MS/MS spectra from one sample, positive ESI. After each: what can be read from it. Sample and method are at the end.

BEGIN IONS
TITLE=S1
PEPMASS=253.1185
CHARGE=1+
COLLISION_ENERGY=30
253.118 16 precursor
235.107 3
121.051 2
120.081 100 C8H10N+
106.050 1
84.081 1
END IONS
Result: [M+H]+ of C12H16N2O4; probably H-Phe-Ser-OH, NC(Cc1ccccc1)C(=O)NC(CO)C(=O)O or a near isomer. Retention time: 2.3 min.
Ranked candidates for C12H16N2O4 [M+H]+: H-Phe-Ser-OH, NC(Cc1ccccc1)C(=O)NC(CO)C(=O)O 0.79; other 0.21

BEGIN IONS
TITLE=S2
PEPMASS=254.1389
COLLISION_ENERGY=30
236.110 2
236.067 2
226.119 2
209.166 2
195.114 6
195.065 14 C10H11O4+
166.088 2
153.055 13 C8H9O3+
149.060 11 C9H9O2+
126.055 2
125.060 2
121.084 100
120.081 54 C8H10N+
114.066 2
106.050 2
84.081 8 C5H10N+
72.081 4 C4H10N+
70.065 3
68.971 1
60.081 13 C3H10N+
60.045 2
END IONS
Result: Best ion formula, uncertain: C13H20NO4+. The call may need more than this one scan. The spectrum may be mixed. Retention time: 2.3 min.

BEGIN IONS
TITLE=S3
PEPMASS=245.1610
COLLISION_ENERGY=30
245.159 60 precursor
228.135 7 C10H18N3O3+
227.103 4
217.098 11
199.076 3
187.145 3
186.113 9 C9H16NO3+
175.144 8 C8H19N2O2+
175.120 12 C6H15N4O2+
158.093 10 C6H12N3O2+
153.103 16 C8H13N2O+
147.113 10 C6H15N2O2+
136.100 5
132.066 100 C5H10NO3+
130.086 18 C6H12NO2+
129.102 10 C6H13N2O+
116.071 21 C5H10NO2+
115.087 4
113.071 3
101.071 11 C4H9N2O+
86.097 59 C5H12N+
86.061 7 C4H8NO+
84.081 27 C5H10N+
84.045 5 C4H6NO+
72.081 16 C4H10N+
70.065 17 C4H8N+
70.029 3
60.056 3
END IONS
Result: Ion C10H21N4O3+, likely [M+H]+ of C10H20N4O3; structure open. Likely class: Carboxylic acids and derivatives. The spectrum may be mixed. Retention time: 2.3 min.

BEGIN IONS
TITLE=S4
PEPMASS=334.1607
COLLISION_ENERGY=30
316.146 4
229.118 12 C10H17N2O4+
217.082 100 C8H13N2O5+
201.124 18 C9H17N2O3+
189.087 65 C7H13N2O4+
183.113 8 C9H15N2O2+
173.129 29 C8H17N2O2+
172.096 4
172.060 3
171.077 18 C7H11N2O3+
163.050 24 C8H7N2O2+
154.050 22 C7H8NO3+
144.066 8 C6H10NO3+
130.087 12 C6H12NO2+
126.091 5 C7H12NO+
126.055 22 C6H8NO2+
118.086 10 C5H12NO2+
105.066 3
102.055 10 C4H8NO2+
87.055 5 C3H7N2O+
86.097 14 C5H12N+
84.081 26 C5H10N+
84.044 5 C4H6NO+
74.060 4
72.081 13 C4H10N+
70.065 5 C4H8N+
70.028 4 C3H4NO+
60.045 24 C2H6NO+
END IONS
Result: [M+H]+ of C13H23N3O7; a weak lead is Ser-Glu-Val, CC(C)C(NC(=O)C(CCC(=O)O)NC(=O)C(N)CO)C(=O)O or something close to it. Retention time: 2.3 min.
Ranked candidates for C13H23N3O7 [M+H]+: Ser-Glu-Val, CC(C)C(NC(=O)C(CCC(=O)O)NC(=O)C(N)CO)C(=O)O 0.23; Asp-Thr-Val, CC(C)C(NC(=O)C(NC(=O)C(N)CC(=O)O)C(C)O)C(=O)O 0.04; other 0.73

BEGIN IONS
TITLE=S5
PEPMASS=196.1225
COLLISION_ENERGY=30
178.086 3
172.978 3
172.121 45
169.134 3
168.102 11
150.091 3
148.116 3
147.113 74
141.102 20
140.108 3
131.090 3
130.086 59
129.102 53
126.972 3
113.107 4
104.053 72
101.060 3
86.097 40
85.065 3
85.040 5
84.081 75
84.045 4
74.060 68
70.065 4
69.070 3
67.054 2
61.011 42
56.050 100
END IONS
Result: By mass alone: 141.102 C7H13N2O+, 130.086 C6H12NO2+, 129.102 C6H13N2O+, 86.097 C5H12N+, 74.060 C3H8NO+. Possible markers: 86.097 (leucine or isoleucine immonium). Retention time: 2.4 min.

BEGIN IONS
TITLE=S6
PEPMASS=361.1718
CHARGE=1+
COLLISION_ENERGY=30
344.171 4
343.157 5
299.152 8
232.130 4
229.119 45 C10H17N2O4+
228.134 5 C10H18N3O3+
201.123 100 C9H17N2O3+
200.139 11 C9H18N3O2+
198.088 4
184.097 6 C9H14NO3+
183.113 7 C9H15N2O2+
175.120 27 C6H15N4O2+
159.092 14 C10H11N2+
158.092 4 C6H12N3O2+
155.118 11 C8H15N2O+
133.061 100 C4H9N2O3+
129.102 4 C6H13N2O+
118.086 10 C5H12NO2+
116.071 6 C5H10NO2+
88.040 4
87.056 15 C3H7N2O+
86.097 78 C5H12N+
84.081 7 C5H10N+
84.045 5 C4H6NO+
74.024 4
72.081 9 C4H10N+
70.065 11 C4H8N+
60.056 7
END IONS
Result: Ion C14H25N4O7+, likely [M+H]+ of C14H24N4O7; structure open. Retention time: 2.4 min.
Ranked candidates for C14H24N4O7 [M+H]+: Asp-Leu-Asn, CC(C)CC(NC(=O)C(N)CC(=O)O)C(=O)NC(CC(N)=O)C(=O)O 0.15; other 0.85

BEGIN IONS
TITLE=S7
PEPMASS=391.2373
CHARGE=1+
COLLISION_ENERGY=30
391.238 100 precursor
274.104 1
260.197 9 C12H26N3O3+
245.132 6 C11H21N2O2S+
217.137 39 C10H21N2OS+
181.050 2 C9H9O4+
172.116 29 C9H18NS+
169.134 1
167.035 1
149.024 9 C8H5O3+
148.061 2 C5H10NO4+
147.113 41 C6H15N2O2+
143.118 2
136.076 2 C8H10NO+
130.086 20 C6H12NO2+
130.050 2 C5H8NO3+
129.102 14 C6H13N2O+
114.066 2 C4H8N3O+
104.053 16 C4H10NS+
102.055 2 C4H8NO2+
86.097 12 C5H12N+
84.081 17 C5H10N+
84.045 2 C4H6NO+
74.060 1
72.081 3 C4H10N+
71.085 2 C5H11+
70.065 3 C4H8N+
56.050 5 C3H6N+
END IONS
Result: [M+H]+ of C17H34N4O4S; a weak lead is methionylisoleucyllysine, CCC(C)C(NC(=O)C(N)CCSC)C(=O)NC(CCCCN)C(=O)O or something close to it. Likely class: Polypeptides. Retention time: 2.4 min.

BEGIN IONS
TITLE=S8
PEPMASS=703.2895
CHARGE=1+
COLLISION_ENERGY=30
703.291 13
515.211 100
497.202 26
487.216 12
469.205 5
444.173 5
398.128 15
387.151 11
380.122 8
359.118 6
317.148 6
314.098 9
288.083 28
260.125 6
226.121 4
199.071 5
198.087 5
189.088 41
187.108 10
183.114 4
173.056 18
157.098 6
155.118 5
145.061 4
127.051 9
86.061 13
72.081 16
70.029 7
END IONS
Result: By mass alone: 173.056 C6H9N2O4+, 157.098 C7H13N2O2+, 127.051 C5H7N2O2+, 72.081 C4H10N+, 70.029 C3H4NO+. Retention time: 2.4 min.

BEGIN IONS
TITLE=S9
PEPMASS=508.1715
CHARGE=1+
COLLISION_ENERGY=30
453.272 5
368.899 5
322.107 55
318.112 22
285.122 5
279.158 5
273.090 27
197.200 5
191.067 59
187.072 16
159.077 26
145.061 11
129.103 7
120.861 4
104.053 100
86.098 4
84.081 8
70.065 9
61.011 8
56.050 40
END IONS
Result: By mass alone: 159.077 C6H11N2O3+, 145.061 C5H9N2O3+, 129.103 C6H13N2O+, 84.081 C5H10N+, 70.065 C4H8N+, 56.050 C3H6N+. Retention time: 2.4 min.

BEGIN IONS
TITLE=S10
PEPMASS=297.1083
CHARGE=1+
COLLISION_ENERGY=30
297.109 76 precursor
279.097 3
251.103 100 C12H15N2O4+
234.076 3
233.093 2
205.097 6 C11H13N2O2+
192.066 1
188.072 2
182.081 55 C9H12NO3+
178.087 1
165.055 48 C9H9O3+
160.076 1
147.044 6 C9H7O2+
146.060 2
136.076 89 C8H10NO+
135.068 1
123.044 9 C7H7O2+
119.049 5 C8H7O+
107.049 3
99.056 2
88.040 4 C3H6NO2+
84.081 1
74.024 12 C2H4NO2+
70.029 45 C3H4NO+
END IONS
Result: Tentatively NC(CC(=O)NC(Cc1ccc(O)cc1)C(=O)O)C(=O)O (C13H16N2O6, [M+H]+). Retention time: 2.4 min.
Ranked candidates for C13H16N2O6 [M+H]+: NC(CC(=O)NC(Cc1ccc(O)cc1)C(=O)O)C(=O)O 0.62; Aspartyltyrosine, NC(CC(=O)O)C(=O)NC(Cc1ccc(O)cc1)C(=O)O 0.09; other 0.29

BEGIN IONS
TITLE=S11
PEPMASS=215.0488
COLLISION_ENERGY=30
215.049 18 precursor
187.107 1
183.096 2
169.096 2
169.061 59 C7H9N2O3+
141.066 2
140.071 1
126.055 3
125.071 10 C6H9N2O+
116.071 100 C5H10NO2+
98.060 6 C5H8NO+
86.097 2
84.081 2
72.081 53
70.065 12 C4H8N+
55.055 3
END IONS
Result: Best ion formula, uncertain: C8H11N2O3S+. The call may need more than this one scan. The spectrum may be mixed. Retention time: 2.4 min.

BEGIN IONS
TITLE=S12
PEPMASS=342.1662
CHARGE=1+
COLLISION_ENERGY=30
342.166 38 precursor
324.157 2
296.162 1
245.113 3
227.103 100 C10H15N2O4+
209.092 1
199.108 40 C9H15N2O3+
130.050 1
116.071 21 C5H10NO2+
102.055 2
84.081 2
70.065 82 C4H8N+
END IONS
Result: [M+H]+ of C15H23N3O6; probably Pro-Glu-Pro, O=C(O)CCC(NC(=O)C1CCCN1)C(=O)N1CCCC1C(=O)O or a near isomer. Retention time: 2.4 min.
Ranked candidates for C15H23N3O6 [M+H]+: Pro-Glu-Pro, O=C(O)CCC(NC(=O)C1CCCN1)C(=O)N1CCCC1C(=O)O 0.73; other 0.27

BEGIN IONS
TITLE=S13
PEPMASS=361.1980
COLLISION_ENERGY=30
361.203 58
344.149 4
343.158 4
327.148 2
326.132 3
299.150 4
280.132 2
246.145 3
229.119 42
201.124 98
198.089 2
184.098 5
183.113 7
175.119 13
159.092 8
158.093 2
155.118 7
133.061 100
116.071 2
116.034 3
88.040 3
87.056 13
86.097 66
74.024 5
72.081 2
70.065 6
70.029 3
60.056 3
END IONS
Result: By mass alone: 159.092 C10H11N2+, 155.118 C8H15N2O+, 87.056 C3H7N2O+, 86.097 C5H12N+, 70.065 C4H8N+. Possible markers: 86.097 (leucine or isoleucine immonium). The spectrum may be mixed. Retention time: 2.4 min.

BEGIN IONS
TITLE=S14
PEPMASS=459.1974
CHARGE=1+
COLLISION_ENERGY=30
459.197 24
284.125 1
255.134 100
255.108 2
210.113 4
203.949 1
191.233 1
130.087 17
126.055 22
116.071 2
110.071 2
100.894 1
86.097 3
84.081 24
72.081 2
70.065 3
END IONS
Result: Candidate ion formulas, none certain: C20H31N2O10+ 0.74. Assuming C20H31N2O10+: peaks explained: 255.134 C12H19N2O4+, 210.113 C11H16NO3+, 130.087 C6H12NO2+, 126.055 C6H8NO2+, 84.081 C5H10N+. Retention time: 2.4 min.

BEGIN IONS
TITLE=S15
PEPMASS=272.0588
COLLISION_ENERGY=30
272.058 2 precursor
214.053 1
175.119 2
173.093 2
158.093 3
157.134 2
156.078 2
156.040 1
147.113 3
133.032 100 C5H9O2S+
130.087 2
129.102 2
120.081 3
116.071 2
115.087 2
110.071 1
105.037 2
102.054 1
87.027 12 C4H7S+
86.097 3
85.029 2
84.081 7 C5H10N+
84.045 2
72.081 8 C4H10N+
70.065 7 C4H8N+
61.011 6 C2H5S+
56.050 1
END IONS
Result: Best ion formula, uncertain: C11H14NO5S+. Retention time: 2.4 min.

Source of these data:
MS platform: Thermo Q Exactive Orbitrap
Study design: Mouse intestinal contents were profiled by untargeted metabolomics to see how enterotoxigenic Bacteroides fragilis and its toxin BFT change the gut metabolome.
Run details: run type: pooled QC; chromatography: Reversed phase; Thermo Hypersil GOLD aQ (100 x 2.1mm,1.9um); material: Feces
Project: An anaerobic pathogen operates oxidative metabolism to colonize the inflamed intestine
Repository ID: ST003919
